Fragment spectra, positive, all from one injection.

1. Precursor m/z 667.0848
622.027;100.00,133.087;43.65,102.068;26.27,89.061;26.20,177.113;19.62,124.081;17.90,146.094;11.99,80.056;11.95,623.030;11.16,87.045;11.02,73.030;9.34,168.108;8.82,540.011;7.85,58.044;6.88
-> Precursor loses C2H7N to 622.027. Fragments with one fitting formula: 89.061 C4H9O2+, 87.045 C4H7O2+, 73.030 C3H5O2+. Elutes at 5.6 min.

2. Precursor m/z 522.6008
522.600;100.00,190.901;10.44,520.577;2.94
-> Best ion formula, uncertain: C36H76N+. A better scan would help confirm this. Elutes at 11.2 min.

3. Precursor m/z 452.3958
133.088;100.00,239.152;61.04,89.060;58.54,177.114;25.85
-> The ion is C24H54NO6+. Elutes at 8.5 min.

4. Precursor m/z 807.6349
184.075;100.00,748.560;37.84,624.572;29.96,807.634;29.66 C45H89N2NaO6P+ (precursor),625.574;16.24,749.568;12.72,146.986;10.75 C4H4O4P+,185.076;5.04,751.528;4.92,86.097;4.66 C5H12N+,750.575;4.15,625.517;3.26,627.529;2.95,626.571;2.41
-> Best ion formula, uncertain: C45H89N2NaO6P+. Elutes at 9.8 min.

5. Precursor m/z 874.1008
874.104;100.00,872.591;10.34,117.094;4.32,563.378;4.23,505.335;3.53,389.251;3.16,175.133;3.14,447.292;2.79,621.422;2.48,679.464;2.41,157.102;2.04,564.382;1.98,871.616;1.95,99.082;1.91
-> Fragments with one fitting formula: 157.102 C12H13+, 99.082 C6H11O+. Elutes at 10.7 min.

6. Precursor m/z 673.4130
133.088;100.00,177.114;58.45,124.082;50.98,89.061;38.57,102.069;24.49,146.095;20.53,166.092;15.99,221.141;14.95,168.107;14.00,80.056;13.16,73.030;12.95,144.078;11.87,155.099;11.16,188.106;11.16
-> Fragments with one fitting formula: 133.088 C6H13O3+, 89.061 C4H9O2+, 73.030 C3H5O2+. Elutes at 5.5 min.

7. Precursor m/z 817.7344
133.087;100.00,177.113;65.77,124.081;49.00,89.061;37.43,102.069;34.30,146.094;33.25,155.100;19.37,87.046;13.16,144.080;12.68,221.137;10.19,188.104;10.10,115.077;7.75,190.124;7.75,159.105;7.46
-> Fragments with one fitting formula: 89.061 C4H9O2+, 87.046 C4H7O2+. Elutes at 5.4 min.

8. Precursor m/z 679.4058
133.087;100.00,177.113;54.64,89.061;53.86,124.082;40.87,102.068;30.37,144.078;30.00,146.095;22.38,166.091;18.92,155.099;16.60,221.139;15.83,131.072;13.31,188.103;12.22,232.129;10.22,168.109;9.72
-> Fragments with one fitting formula: 133.087 C6H13O3+, 131.072 C6H11O3+, 89.061 C4H9O2+. Elutes at 5.5 min.

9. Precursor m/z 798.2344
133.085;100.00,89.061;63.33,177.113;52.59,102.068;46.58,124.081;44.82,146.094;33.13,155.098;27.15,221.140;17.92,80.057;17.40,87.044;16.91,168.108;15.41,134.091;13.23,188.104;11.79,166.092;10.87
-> Fragments with one fitting formula: 89.061 C4H9O2+, 87.044 C4H7O2+. Elutes at 5.4 min.

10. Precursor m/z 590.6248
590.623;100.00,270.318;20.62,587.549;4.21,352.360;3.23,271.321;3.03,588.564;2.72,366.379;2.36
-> Ranked ion formulas (unconfirmed): C40H80NO+ (score 0.20, explains 48%). Elutes at 11.0 min.

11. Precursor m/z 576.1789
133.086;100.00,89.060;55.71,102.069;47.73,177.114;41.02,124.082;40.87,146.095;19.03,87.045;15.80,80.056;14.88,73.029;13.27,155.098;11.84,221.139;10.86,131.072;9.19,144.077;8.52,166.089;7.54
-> Fragments with one fitting formula: 144.077 C5H10N3O2+, 131.072 C6H11O3+, 89.060 C4H9O2+, 87.045 C4H7O2+, 73.029 C3H5O2+. Elutes at 5.5 min.

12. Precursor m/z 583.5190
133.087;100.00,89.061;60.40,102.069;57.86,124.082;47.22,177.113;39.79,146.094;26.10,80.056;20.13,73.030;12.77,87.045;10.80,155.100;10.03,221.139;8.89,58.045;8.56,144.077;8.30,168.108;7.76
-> Fragments with one fitting formula: 144.077 C5H10N3O2+, 89.061 C4H9O2+, 87.045 C4H7O2+. Elutes at 5.5 min.

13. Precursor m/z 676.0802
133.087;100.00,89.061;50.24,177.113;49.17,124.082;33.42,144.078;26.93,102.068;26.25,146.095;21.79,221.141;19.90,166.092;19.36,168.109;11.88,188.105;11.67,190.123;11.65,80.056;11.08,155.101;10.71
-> Fragments with one fitting formula: 133.087 C6H13O3+, 89.061 C4H9O2+. Elutes at 5.5 min.

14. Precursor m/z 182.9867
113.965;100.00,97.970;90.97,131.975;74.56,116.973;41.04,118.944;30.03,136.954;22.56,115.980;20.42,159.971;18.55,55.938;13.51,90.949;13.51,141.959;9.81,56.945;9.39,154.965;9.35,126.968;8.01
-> Likely inorganic or metal-containing ion. Elutes at 13.3 min.

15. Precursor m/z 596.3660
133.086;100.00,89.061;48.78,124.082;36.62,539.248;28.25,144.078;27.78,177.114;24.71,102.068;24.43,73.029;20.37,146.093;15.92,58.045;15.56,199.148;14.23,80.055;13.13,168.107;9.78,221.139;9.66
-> Fragments with one fitting formula: 89.061 C4H9O2+, 73.029 C3H5O2+. Elutes at 5.6 min.

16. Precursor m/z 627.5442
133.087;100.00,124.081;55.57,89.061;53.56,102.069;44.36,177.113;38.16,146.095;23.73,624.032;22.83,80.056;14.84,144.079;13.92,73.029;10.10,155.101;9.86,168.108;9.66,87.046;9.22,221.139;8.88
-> Fragments with one fitting formula: 89.061 C4H9O2+, 73.029 C3H5O2+. Elutes at 5.5 min.

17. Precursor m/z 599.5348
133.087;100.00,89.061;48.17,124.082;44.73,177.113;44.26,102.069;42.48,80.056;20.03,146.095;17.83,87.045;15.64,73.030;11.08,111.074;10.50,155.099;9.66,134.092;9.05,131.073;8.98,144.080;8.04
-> Fragments with one fitting formula: 89.061 C4H9O2+, 87.045 C4H7O2+. Elutes at 5.5 min.

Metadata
Instrument: maXis
Sample metadata: method: C18 RP-UHPLC, positive polarity, maXis Impact; run type: blank
Dataset: GFOP - Food - Plate9 complex
